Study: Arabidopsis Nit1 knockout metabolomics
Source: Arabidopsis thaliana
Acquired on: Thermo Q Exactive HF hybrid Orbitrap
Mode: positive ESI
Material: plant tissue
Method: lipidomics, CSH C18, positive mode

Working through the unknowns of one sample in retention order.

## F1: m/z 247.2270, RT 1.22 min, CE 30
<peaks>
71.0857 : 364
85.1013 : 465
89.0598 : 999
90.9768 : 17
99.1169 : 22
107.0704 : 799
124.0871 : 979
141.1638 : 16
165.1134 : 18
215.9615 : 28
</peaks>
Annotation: [M+H]+ of C14H30O3; a weak lead is 2-(2-decoxyethoxy)ethanol, CCCCCCCCCCOCCOCCO or something close to it. Class: Organooxygen compounds.
Fragment ions: 71.0857: C5H11+ loss of C9H20O3 | 85.1013: C6H13+ loss of C8H18O3 | 107.0704: C4H11O3+ loss of C10H20
Possible structures for C14H30O3 [M+H]+ (probability): 0.60 2-(2-decoxyethoxy)ethanol, CCCCCCCCCCOCCOCCO | 0.05 2-[2-(8-methylnonoxy)ethoxy]ethanol, CC(C)CCCCCCCOCCOCCO | 0.35 something else

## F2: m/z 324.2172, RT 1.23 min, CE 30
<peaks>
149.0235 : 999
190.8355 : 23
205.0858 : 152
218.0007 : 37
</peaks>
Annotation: [M+NH4]+ of C18H26O4; a weak lead is Dipentyl phthalate, CCCCCOC(=O)c1ccccc1C(=O)OCCCCC or something close to it. Class: Benzene and substituted derivatives.
Fragment ions: 149.0235: C8H5O3+ loss of C10H25NO
Possible structures for C18H26O4 [M+NH4]+ (probability): 0.10 Dipentyl phthalate, CCCCCOC(=O)c1ccccc1C(=O)OCCCCC | 0.90 something else

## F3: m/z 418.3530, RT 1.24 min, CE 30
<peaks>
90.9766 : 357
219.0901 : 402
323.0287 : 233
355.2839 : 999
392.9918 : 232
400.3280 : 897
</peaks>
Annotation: Best ion formula, uncertain: C23H48NO5+. A better scan would help confirm this.

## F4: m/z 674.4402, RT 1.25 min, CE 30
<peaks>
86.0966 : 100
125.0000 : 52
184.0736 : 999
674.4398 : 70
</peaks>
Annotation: Best ion formula, uncertain: C35H65NO9P+. Class: Glycerophospholipids.
Fragment ions: 86.0966: C5H12N+ | 125.0000: C2H6O4P+ | 184.0736: C5H15NO4P+ | 674.4398: C35H65NO9P+ (precursor)

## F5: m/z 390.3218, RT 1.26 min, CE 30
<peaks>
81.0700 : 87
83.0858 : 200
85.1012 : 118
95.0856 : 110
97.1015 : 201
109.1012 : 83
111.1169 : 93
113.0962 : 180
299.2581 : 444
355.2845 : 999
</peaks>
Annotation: Probably MG 18:1;O, C21H40O5, as [M+NH4]+.
Fragment ions: 81.0700: C6H9+ | 83.0858: C6H11+ | 85.1012: C6H13+ | 95.0856: C7H11+ | 97.1015: C7H13+ | 109.1012: C8H13+ | 111.1169: C8H15+ | 113.0962: C7H13O+ | 299.2581: C18H35O3+ loss of C3H9NO2 | 355.2845: C21H39O4+ loss of H2O + NH3

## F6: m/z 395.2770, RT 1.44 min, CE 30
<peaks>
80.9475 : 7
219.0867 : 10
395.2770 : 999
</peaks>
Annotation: The ion is C21H40NaO5+. This ion alone may not settle the call.

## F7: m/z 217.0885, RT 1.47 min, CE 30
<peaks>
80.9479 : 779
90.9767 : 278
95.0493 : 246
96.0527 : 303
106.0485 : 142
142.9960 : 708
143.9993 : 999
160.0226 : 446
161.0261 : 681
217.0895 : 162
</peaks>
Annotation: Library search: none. No confident formula. Precursor loses C4H8 to 161.0261. Small ions: 95.0493 C6H7O+.

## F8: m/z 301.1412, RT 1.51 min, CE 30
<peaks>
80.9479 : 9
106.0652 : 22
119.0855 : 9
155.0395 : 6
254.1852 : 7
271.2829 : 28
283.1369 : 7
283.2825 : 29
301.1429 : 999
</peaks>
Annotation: The ion is C16H22NaO4+. This ion alone may not settle the call.

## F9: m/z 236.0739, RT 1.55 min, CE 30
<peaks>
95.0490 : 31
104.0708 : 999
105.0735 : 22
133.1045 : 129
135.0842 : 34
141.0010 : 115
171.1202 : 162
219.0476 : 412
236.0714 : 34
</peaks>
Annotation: Best ion formula, uncertain: C12H14NO2S+. This ion alone may not settle the call.
Fragment ions: 141.0010: C6H5O2S+ loss of C6H9N | 219.0476: C12H11O2S+ loss of NH3

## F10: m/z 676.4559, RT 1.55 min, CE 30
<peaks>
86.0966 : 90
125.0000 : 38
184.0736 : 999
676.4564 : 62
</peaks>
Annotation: Best ion formula, uncertain: C35H67NO9P+.
Fragment ions: 86.0966: C5H12N+ | 184.0736: C5H15NO4P+ | 676.4564: C35H67NO9P+ (precursor)

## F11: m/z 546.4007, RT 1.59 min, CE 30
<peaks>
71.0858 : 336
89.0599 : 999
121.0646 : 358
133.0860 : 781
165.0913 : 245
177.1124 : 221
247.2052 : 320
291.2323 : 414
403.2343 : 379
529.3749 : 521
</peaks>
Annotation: [M+NH4]+ of C29H52O8; a weak lead is CCCCCCCCCc1ccc(OCCOCCOCCOCCOCCOCCOCCO)cc1 or something close to it. Class: Benzene and substituted derivatives.
Fragment ions: 71.0858: C5H11+ | 121.0646: C8H9O+ | 165.0913: C10H13O2+ | 247.2052: C17H27O+ | 291.2323: C19H31O2+ | 403.2343: C20H35O8+ loss of C9H21N | 529.3749: C29H53O8+ loss of NH3
Possible structures for C29H52O8 [M+NH4]+ (probability): 0.22 CCCCCCCCCc1ccc(OCCOCCOCCOCCOCCOCCOCCO)cc1 | 0.18 CCCCCCC(C)(C)c1ccc(OCCOCCOCCOCCOCCOCCOCCO)cc1 | 0.60 something else

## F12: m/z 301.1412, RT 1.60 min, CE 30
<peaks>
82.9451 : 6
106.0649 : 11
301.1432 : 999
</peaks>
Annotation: The ion is C16H22NaO4+. This ion alone may not settle the call.

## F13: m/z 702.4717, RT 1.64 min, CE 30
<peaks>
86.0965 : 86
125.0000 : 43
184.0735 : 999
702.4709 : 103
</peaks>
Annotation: Best ion formula, uncertain: C37H69NO9P+.
Fragment ions: 86.0965: C5H12N+ | 125.0000: C2H6O4P+ | 184.0735: C5H15NO4P+ | 702.4709: C37H69NO9P+ (precursor)

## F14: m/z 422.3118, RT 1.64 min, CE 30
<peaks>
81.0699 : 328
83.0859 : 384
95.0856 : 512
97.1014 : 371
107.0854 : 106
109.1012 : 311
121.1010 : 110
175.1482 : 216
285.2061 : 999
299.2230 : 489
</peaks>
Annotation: Best ion formula, uncertain: C21H44NO7+. This ion alone may not settle the call.
Fragment ions: 81.0699: C6H9+ | 83.0859: C6H11+ | 95.0856: C7H11+ | 97.1014: C7H13+ | 107.0854: C8H11+ | 109.1012: C8H13+ | 121.1010: C9H13+ | 175.1482: C13H19+

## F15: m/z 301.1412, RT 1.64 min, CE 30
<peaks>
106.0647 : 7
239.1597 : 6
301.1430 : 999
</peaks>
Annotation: The ion is C16H22NaO4+. A better scan would help confirm this.
